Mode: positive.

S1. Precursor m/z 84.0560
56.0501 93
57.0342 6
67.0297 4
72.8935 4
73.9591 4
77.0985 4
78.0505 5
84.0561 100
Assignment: Ion C3H6N3+, likely [M+H]+ of C3H5N3; structure open. Eluted at 13.3 min.

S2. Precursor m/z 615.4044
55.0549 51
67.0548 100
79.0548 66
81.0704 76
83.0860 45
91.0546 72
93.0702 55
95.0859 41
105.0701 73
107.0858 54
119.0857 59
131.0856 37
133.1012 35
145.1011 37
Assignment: Ion formula probably C40H55O5+. A better scan would help confirm this. (p = 0.89). Eluted at 13.3 min.
Peak assignments: m/z 55.0549 C4H7+; m/z 67.0548 C5H7+; m/z 79.0548 C6H7+; m/z 81.0704 C6H9+; m/z 83.0860 C6H11+; m/z 91.0546 C7H7+; m/z 93.0702 C7H9+; m/z 95.0859 C7H11+; m/z 105.0701 C8H9+; m/z 107.0858 C8H11+; m/z 119.0857 C9H11+; m/z 131.0856 C10H11+; m/z 133.1012 C10H13+; m/z 145.1011 C11H13+

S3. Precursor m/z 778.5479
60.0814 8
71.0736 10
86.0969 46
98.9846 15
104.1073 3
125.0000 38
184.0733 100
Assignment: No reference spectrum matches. No formula scored well. Fragments with one fitting formula: 86.0969 C5H12N+, 60.0814 C3H10N+. Eluted at 13.3 min.

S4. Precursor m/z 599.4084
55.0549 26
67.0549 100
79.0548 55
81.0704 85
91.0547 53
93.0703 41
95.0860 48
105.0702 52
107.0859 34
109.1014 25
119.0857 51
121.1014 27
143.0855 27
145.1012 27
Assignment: Ion formula probably C40H55O4+. (p = 0.56). Eluted at 13.3 min.
Peak assignments: m/z 55.0549 C4H7+; m/z 67.0549 C5H7+; m/z 79.0548 C6H7+; m/z 81.0704 C6H9+; m/z 91.0547 C7H7+; m/z 93.0703 C7H9+; m/z 95.0860 C7H11+; m/z 105.0702 C8H9+; m/z 107.0859 C8H11+; m/z 109.1014 C8H13+; m/z 119.0857 C9H11+; m/z 121.1014 C9H13+; m/z 143.0855 C11H11+; m/z 145.1012 C11H13+

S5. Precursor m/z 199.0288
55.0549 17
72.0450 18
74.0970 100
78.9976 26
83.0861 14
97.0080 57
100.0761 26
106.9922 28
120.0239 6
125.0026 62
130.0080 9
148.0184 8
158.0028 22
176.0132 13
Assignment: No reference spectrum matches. No formula scored well. Fragments with one fitting formula: 72.0450 C3H6NO+, 55.0549 C4H7+. Eluted at 13.3 min.

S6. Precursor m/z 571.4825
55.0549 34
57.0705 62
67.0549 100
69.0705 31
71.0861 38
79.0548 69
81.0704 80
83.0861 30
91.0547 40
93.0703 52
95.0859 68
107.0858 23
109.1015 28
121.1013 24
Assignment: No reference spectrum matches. Candidate ion formulas, none certain: C34H68O4P+, score 0.09. Fragments with one fitting formula: 121.1013 C9H13+, 109.1015 C8H13+, 107.0858 C8H11+, 95.0859 C7H11+, 93.0703 C7H9+, 91.0547 C7H7+, 83.0861 C6H11+, 81.0704 C6H9+, 79.0548 C6H7+, 71.0861 C5H11+, 69.0705 C5H9+, 67.0549 C5H7+, 57.0705 C4H9+, 55.0549 C4H7+. Eluted at 13.4 min.

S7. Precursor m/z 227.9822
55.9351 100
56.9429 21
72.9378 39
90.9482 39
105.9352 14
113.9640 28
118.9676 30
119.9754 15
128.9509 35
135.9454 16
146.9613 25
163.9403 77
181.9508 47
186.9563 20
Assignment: Reads as inorganic or metal-containing ion. (p = 0.80). Eluted at 13.4 min.

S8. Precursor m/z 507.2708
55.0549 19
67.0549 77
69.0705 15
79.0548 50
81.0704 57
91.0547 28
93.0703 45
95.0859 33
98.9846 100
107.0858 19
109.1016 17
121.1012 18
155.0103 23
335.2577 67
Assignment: Likely the lipid LPG 18:3 (C24H43O9P, [M+H]+). (p = 0.89). Eluted at 13.4 min.
Peak assignments: m/z 55.0549 C4H7+; m/z 67.0549 C5H7+; m/z 69.0705 C5H9+; m/z 79.0548 C6H7+; m/z 81.0704 C6H9+; m/z 91.0547 C7H7+; m/z 93.0703 C7H9+; m/z 95.0859 C7H11+; m/z 98.9846 H4O4P+; m/z 107.0858 C8H11+; m/z 109.1016 C8H13+; m/z 121.1012 C9H13+; m/z 155.0103 C3H8O5P+

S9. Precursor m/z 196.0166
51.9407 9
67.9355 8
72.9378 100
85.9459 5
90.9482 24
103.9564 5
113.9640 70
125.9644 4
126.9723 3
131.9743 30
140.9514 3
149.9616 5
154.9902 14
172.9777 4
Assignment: Reads as inorganic or metal-containing ion. (p = 0.80). Eluted at 13.4 min.

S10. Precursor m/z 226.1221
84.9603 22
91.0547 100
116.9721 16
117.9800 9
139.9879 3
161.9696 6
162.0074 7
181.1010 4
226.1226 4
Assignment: Ion formula probably C15H16NO+. (p = 0.82). Eluted at 13.5 min.
Peak assignments: m/z 91.0547 C7H7+; m/z 226.1226 C15H16NO+ (precursor)

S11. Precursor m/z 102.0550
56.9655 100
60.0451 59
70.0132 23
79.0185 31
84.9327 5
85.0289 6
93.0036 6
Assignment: Ion formula probably C4H8NO2+. Much of the strong signal is not assigned to this ion. Eluted at 13.5 min.

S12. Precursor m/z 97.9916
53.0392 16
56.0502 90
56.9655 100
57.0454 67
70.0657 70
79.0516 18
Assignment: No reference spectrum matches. No formula scored well. Eluted at 13.5 min.

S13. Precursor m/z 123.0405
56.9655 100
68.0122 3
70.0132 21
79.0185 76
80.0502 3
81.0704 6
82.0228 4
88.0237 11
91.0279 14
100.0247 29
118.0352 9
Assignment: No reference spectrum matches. No formula scored well. Eluted at 13.5 min.

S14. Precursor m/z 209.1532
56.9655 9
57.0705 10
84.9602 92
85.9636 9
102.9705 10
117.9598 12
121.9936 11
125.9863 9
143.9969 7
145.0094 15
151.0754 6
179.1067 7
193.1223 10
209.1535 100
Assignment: Ion formula probably C13H21O2+. Much of the strong signal is not assigned to this ion. Eluted at 13.5 min.

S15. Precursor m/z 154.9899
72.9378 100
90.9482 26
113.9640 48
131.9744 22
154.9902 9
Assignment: Reads as inorganic or metal-containing ion. (p = 0.80). Eluted at 13.5 min.

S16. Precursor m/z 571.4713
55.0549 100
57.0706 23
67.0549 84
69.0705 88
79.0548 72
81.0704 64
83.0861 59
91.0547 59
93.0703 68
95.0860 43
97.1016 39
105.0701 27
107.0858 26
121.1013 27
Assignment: Ion formula probably C37H63O4+. (p = 0.73). Eluted at 13.6 min.
Peak assignments: m/z 55.0549 C4H7+; m/z 57.0706 C4H9+; m/z 67.0549 C5H7+; m/z 69.0705 C5H9+; m/z 79.0548 C6H7+; m/z 81.0704 C6H9+; m/z 83.0861 C6H11+; m/z 91.0547 C7H7+; m/z 93.0703 C7H9+; m/z 95.0860 C7H11+; m/z 97.1016 C7H13+; m/z 105.0701 C8H9+; m/z 107.0858 C8H11+; m/z 121.1013 C9H13+

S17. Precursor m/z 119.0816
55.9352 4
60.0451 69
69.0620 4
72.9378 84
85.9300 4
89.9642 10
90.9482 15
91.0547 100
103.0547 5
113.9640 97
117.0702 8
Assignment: Ion formula probably C4H11N2O2+. Much of the strong signal is not assigned to this ion. Eluted at 13.6 min.

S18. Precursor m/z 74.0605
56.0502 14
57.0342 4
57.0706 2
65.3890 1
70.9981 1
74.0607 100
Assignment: Ion formula probably C3H8NO+. (p = 0.89). Eluted at 13.6 min.
Possible structures for C3H7NO [M+H]+ (probability): 2-aminoprop-2-en-1-ol, C=C(N)CO 15%; N-Methylacetamide, CNC(C)=O 11%; Propanamide, CCC(N)=O 9%; 3-aminoprop-2-en-1-ol, NC=CCO 8%; Aminoacetone, CC(=O)CN 7%; other 50%
Peak assignments: m/z 56.0502 C3H6N+ loss of H2O; m/z 57.0342 C3H5O+ loss of NH3; m/z 74.0607 C3H8NO+ (precursor)

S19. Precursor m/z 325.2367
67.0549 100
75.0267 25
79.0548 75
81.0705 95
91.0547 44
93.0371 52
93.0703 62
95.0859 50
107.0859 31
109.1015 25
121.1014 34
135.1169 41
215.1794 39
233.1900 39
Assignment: Likely the lipid MG 16:3 (C19H32O4, [M+H]+). (p = 0.85). Eluted at 13.6 min.
Peak assignments: m/z 67.0549 C5H7+; m/z 79.0548 C6H7+; m/z 81.0705 C6H9+; m/z 91.0547 C7H7+; m/z 93.0703 C7H9+; m/z 95.0859 C7H11+; m/z 107.0859 C8H11+; m/z 109.1015 C8H13+; m/z 121.1014 C9H13+; m/z 135.1169 C10H15+; m/z 215.1794 C16H23+; m/z 233.1900 C16H25O+ loss of C3H8O3

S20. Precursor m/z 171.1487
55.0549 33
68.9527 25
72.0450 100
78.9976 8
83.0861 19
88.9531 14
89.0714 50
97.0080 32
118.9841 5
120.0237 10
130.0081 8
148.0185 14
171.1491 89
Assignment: [M+H]+ of C9H18N2O; best candidate, uncertain: 3-Cyclohexyl-1,1-dimethylurea, CN(C)C(=O)NC1CCCCC1. (p = 0.51). Eluted at 13.6 min.
Possible structures for C9H18N2O [M+H]+ (probability): 3-Cyclohexyl-1,1-dimethylurea, CN(C)C(=O)NC1CCCCC1 51%; other 49%
Peak assignments: m/z 55.0549 C4H7+; m/z 72.0450 C3H6NO+ loss of C6H13N; m/z 83.0861 C6H11+ loss of C3H8N2O; m/z 89.0714 C3H9N2O+ loss of C6H10; m/z 171.1491 C9H19N2O+ (precursor)

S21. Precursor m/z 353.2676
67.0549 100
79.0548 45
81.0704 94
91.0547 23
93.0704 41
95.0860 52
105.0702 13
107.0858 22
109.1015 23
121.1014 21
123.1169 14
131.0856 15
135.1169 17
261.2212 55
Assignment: Tentatively the lipid MG 18:3 (C21H36O4, [M+H]+). (p = 0.57). Eluted at 13.6 min.
Peak assignments: m/z 67.0549 C5H7+; m/z 79.0548 C6H7+; m/z 81.0704 C6H9+; m/z 91.0547 C7H7+; m/z 93.0704 C7H9+; m/z 95.0860 C7H11+; m/z 105.0702 C8H9+; m/z 107.0858 C8H11+; m/z 109.1015 C8H13+; m/z 121.1014 C9H13+; m/z 123.1169 C9H15+; m/z 131.0856 C10H11+; m/z 135.1169 C10H15+; m/z 261.2212 C18H29O+ loss of C3H8O3

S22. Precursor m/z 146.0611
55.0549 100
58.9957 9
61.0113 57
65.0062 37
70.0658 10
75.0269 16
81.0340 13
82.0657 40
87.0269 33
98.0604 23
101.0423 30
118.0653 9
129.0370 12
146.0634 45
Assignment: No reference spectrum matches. No formula scored well. Fragments with one fitting formula: 118.0653 C8H8N+, 82.0657 C5H8N+, 70.0658 C4H8N+. Eluted at 13.7 min.

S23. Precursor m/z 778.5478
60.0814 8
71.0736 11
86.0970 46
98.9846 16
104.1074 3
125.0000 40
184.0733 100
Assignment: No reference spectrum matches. No formula scored well. Fragments with one fitting formula: 86.0970 C5H12N+, 60.0814 C3H10N+. Eluted at 13.7 min.

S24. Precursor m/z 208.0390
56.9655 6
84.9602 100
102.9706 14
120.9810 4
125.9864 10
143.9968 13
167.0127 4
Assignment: Reads as inorganic or metal-containing ion. (p = 0.80). Eluted at 13.8 min.

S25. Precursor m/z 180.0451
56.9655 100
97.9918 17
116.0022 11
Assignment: Probably not a sample metabolite as such: calcium adduct ion, CaC6H10N3O+. (p = 0.90). Eluted at 13.8 min.

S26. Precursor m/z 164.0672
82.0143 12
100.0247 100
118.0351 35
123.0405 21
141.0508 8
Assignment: Probably not a sample metabolite as such: magnesium adduct ion, MgC6H10N3O+. (p = 0.56). Eluted at 13.8 min.

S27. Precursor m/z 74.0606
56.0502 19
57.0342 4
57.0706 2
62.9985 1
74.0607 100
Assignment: Ion formula probably C3H8NO+. (p = 0.89). Eluted at 13.8 min.
Possible structures for C3H7NO [M+H]+ (probability): 2-aminoprop-2-en-1-ol, C=C(N)CO 15%; N-Methylacetamide, CNC(C)=O 11%; Propanamide, CCC(N)=O 9%; 3-aminoprop-2-en-1-ol, NC=CCO 8%; Aminoacetone, CC(=O)CN 7%; other 50%
Peak assignments: m/z 56.0502 C3H6N+ loss of H2O; m/z 57.0342 C3H5O+ loss of NH3; m/z 74.0607 C3H8NO+ (precursor)

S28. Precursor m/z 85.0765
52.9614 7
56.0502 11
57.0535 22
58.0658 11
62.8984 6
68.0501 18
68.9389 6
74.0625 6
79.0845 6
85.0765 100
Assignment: Ion C4H9N2+, likely [M+H]+ of C4H8N2; structure open. Eluted at 13.9 min.

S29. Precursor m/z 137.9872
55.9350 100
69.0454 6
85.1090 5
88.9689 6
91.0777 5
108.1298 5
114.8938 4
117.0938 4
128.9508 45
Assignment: Reads as inorganic or metal-containing ion. (p = 0.80). Eluted at 13.9 min.

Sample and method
Source: Arabidopsis thaliana
Mass spectrometer: Q Exactive
Study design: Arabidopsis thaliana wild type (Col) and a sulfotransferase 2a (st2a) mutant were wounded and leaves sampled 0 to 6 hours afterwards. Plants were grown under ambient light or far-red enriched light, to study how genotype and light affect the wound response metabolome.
Genotype: wild type (Col)
Treatment: wounding
Setting: far-red enriched light
Material: leaves
Extract: methanol-water (1:1)
Method: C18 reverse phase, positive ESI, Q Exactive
Time: 3 h after wounding
Data set: Athaliana WT mutant 0-6h positive mode
